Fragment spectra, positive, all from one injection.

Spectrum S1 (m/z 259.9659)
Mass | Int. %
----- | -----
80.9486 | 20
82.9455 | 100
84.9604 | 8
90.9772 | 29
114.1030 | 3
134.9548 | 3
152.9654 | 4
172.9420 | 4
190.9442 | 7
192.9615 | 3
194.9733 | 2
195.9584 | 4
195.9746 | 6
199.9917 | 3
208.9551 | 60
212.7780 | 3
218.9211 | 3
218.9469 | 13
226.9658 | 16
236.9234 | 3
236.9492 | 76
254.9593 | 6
Likely inorganic or metal-containing ion. Eluted at 37 s.

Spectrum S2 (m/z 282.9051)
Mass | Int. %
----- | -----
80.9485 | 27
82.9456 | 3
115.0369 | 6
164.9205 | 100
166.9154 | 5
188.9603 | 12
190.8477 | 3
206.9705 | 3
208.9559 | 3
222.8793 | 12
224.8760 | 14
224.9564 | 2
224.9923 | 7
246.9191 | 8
Likely inorganic or metal-containing ion. Eluted at 39 s.

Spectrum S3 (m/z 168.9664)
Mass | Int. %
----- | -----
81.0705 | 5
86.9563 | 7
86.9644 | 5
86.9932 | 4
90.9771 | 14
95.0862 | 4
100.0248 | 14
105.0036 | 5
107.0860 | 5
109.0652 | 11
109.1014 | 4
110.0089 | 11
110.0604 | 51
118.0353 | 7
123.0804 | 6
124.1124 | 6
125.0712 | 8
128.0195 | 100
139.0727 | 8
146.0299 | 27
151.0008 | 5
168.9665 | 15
No confident match or formula. Eluted at 39 s.

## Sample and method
Source: Pseudo-nitzschia pungens
Acquired on: Q Exactive
Preparation in this study: Cells extracted with 20% MeOH; supernatants enriched and desalted by PPL solid phase extraction. Q Exactive, top5 DDA MS/MS, positive mode.
Study design: Non-targeted metabolomics of cell extracts from several Pseudo-nitzschia diatom species, compared with standards of domoic acid related compounds. The design compares species, with one extract per species.
Sample metadata: material: cell extract; extract: 20% methanol; method: Q Exactive, positive mode, top5 DDA
Title: Pseudonitzschia Cell Extracts 191228
MassIVE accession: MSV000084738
